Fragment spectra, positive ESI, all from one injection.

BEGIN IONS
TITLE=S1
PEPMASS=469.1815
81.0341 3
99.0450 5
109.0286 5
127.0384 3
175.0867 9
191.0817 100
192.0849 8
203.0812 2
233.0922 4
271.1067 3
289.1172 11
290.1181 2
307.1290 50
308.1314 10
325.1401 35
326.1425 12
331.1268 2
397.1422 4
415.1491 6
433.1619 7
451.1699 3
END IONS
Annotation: Best ion formula, uncertain: C21H29N2O10+. Observed at 3.8 min.

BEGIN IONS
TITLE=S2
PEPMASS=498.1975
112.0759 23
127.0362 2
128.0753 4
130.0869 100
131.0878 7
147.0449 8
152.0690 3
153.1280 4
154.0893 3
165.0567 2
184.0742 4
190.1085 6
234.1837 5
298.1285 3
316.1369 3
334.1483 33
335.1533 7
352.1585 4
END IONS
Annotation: Likely formula C23H31NO11 ([M+H]+, ion C23H32NO11+). Observed at 3.2 min.

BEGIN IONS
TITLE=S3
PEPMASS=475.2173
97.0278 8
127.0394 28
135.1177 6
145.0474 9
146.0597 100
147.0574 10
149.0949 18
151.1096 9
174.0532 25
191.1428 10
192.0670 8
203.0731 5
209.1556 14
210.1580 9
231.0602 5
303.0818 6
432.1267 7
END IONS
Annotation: Composition C22H35O11+; not identified further. A better scan would help confirm this. Some main peaks are unassigned, so the spectrum may be mixed. Observed at 3.8 min.

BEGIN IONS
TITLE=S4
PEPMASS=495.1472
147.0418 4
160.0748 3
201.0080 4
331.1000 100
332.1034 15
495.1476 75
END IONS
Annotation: Best ion formula, uncertain: C21H28NaO12+. Observed at 3.1 min.
Structure candidates for C21H28O12 [M+Na]+, most likely first: 28% CC1OC(OCC2OC(OC(=O)C=Cc3ccc(O)cc3)C(O)C(O)C2O)C(O)C(O)C1O; 72% other

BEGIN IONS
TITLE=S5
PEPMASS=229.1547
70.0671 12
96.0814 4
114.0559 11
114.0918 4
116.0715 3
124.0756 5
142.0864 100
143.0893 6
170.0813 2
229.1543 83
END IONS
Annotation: [M]+ of C11H21N2O3; best candidate, uncertain: Tmap, CC(C(=O)N1CCCC1C(=O)[O-])[N+](C)(C)C. Observed at 0.4 min.
Structure candidates, most likely first: 69% Tmap, CC(C(=O)N1CCCC1C(=O)[O-])[N+](C)(C)C as [M]+; 3% C[N+](C)(C)CCC(=O)N1CCCC1C(=O)O as [M]+ (in silico); 28% other

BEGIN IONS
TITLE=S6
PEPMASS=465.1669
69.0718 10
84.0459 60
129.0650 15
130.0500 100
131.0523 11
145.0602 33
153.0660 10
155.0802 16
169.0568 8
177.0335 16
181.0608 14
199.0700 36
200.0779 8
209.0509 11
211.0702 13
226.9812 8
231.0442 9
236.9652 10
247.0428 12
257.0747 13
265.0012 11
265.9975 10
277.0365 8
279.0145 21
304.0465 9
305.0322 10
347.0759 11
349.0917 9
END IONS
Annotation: Small ions: 84.0459 C4H6NO+. Often a marker: 84.0459 (glutamate or glutamine fragment); isomers are possible. Observed at 4.8 min.

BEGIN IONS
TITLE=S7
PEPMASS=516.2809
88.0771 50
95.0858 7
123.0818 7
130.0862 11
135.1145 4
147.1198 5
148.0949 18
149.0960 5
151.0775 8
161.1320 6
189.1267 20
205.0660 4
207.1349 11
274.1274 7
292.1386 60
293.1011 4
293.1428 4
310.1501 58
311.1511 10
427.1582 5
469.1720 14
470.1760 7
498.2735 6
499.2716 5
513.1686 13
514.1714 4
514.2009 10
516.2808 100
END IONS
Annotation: Best ion formula, uncertain: C26H38N5O6+. Another ion of the same compound would help confirm this. Observed at 3.2 min.

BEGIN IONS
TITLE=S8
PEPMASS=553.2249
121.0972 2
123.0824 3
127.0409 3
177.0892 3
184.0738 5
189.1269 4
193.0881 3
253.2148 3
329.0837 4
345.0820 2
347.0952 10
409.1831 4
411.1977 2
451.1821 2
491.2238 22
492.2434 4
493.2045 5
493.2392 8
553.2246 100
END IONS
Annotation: Best ion formula, uncertain: C25H38NaO12+. Observed at 3.8 min.
Structure candidates for C25H38O12 [M+Na]+, most likely first: 10% CC1=CC(=O)CC(C)(C)C1(O)C=CC(C)OC1OC(COC(=O)CC(C)(O)CC(=O)O)C(O)C(O)C1O; 90% other

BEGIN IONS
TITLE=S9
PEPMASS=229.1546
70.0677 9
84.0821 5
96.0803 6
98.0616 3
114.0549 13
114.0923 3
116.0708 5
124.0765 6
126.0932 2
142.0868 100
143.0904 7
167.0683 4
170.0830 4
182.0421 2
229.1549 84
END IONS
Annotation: [M]+ of C11H21N2O3; best candidate, uncertain: Tmap, CC(C(=O)N1CCCC1C(=O)[O-])[N+](C)(C)C. Observed at 0.3 min.
Structure candidates, most likely first: 68% Tmap, CC(C(=O)N1CCCC1C(=O)[O-])[N+](C)(C)C as [M]+; 3% C[N+](C)(C)CCC(=O)N1CCCC1C(=O)O as [M]+ (in silico); 29% other

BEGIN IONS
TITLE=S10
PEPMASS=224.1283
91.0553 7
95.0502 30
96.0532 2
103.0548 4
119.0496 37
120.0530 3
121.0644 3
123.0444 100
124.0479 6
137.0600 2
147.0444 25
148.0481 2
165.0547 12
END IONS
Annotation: Likely tyrosine betaine, C[N+](C)(C)C(Cc1ccc(O)cc1)C(=O)O (C12H18NO3, [M]+). Observed at 0.4 min.
Structure candidates for C12H18NO3 [M]+, most likely first: 72% tyrosine betaine, C[N+](C)(C)C(Cc1ccc(O)cc1)C(=O)O; 28% other

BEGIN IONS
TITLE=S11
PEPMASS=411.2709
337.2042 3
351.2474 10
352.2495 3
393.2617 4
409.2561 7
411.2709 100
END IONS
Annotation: Best ion formula, uncertain: C21H40NaO6+. Observed at 4.8 min.

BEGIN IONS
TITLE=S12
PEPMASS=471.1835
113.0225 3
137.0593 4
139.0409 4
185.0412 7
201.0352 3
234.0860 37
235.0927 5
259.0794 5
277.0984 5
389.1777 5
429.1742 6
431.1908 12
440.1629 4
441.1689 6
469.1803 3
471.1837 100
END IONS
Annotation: Best ion formula, uncertain: C20H32NaO11+. Observed at 3.3 min.
Structure candidates for C20H32O11 [M+Na]+, most likely first: 18% COc1cc(OC(CO)COC2OC(CO)C(O)C(O)C2O)c(OC)cc1CCCO; 11% COc1cc(CCCO)cc(OC)c1OC(CO)COC1OC(CO)C(O)C(O)C1O (in silico); 71% other

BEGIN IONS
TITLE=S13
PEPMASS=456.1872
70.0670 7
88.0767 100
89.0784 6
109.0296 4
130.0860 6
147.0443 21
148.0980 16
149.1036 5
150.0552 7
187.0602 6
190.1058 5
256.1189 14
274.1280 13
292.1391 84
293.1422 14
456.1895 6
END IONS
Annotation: Tentative formulas, best first: C21H30NO10+ (91% of fragment height). Small ions: 88.0767 C4H10NO+. Observed at 2.8 min.

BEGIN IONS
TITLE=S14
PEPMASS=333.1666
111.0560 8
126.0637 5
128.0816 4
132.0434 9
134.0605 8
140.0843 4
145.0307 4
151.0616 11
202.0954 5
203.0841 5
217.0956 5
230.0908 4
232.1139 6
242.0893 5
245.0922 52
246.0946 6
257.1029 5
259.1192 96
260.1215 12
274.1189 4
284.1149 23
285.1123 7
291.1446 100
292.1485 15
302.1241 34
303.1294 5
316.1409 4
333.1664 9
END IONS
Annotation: Likely formula C15H20N6O3 ([M+H]+, ion C15H21N6O3+). Observed at 3.6 min.

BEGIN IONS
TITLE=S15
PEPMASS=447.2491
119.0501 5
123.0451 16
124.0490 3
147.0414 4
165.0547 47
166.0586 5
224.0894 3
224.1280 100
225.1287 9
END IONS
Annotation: Possibly a dimer of the ion at 224.1280. Tentative formulas, best first: C24H35N2O6+ (100% of fragment height). Observed at 0.4 min.

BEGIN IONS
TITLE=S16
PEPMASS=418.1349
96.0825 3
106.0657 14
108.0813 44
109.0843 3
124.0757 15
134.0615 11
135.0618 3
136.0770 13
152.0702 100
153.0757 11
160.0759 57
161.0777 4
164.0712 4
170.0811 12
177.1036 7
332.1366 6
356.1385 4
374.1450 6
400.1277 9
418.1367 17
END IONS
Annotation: Likely Cc1ncc(COC2OC(COC(=O)CC(=O)O)C(O)C(O)C2O)c(CO)c1O or a close isomer (C17H23NO11, [M+H]+). Likely class: Pyridines and derivatives. Observed at 0.4 min.
Structure candidates for C17H23NO11 [M+H]+, most likely first: 71% Cc1ncc(COC2OC(COC(=O)CC(=O)O)C(O)C(O)C2O)c(CO)c1O; 29% other

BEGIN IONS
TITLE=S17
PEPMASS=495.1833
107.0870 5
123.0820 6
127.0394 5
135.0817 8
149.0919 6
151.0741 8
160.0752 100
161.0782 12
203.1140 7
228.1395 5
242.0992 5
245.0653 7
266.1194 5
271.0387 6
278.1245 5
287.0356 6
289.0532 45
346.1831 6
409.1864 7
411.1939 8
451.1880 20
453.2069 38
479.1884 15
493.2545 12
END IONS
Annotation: Composition C22H32NaO11+; not identified further. A better scan would help confirm this. Some main peaks are unassigned, so the spectrum may be mixed. Observed at 3.6 min.

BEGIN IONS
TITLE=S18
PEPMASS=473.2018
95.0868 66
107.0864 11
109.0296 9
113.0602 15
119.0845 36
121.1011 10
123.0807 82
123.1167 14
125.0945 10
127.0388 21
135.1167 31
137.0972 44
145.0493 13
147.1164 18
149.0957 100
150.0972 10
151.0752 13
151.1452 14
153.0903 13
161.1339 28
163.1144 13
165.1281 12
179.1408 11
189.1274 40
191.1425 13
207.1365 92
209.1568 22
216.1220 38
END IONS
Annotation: Likely formula C22H32O11 ([M+H]+, ion C22H33O11+). Observed at 3.6 min.

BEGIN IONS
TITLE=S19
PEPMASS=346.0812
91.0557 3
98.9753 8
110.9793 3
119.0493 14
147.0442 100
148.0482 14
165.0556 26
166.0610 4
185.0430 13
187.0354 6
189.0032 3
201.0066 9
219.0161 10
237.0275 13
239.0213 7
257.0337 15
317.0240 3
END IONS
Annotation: Unassigned. Observed at 2.0 min.

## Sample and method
Source given for the study: food metagenome
MS platform: maXis
Material: food
Method: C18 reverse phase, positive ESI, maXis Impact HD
Extract: ethanol-water
Dataset: GFOP - Food - Plate1-26;28
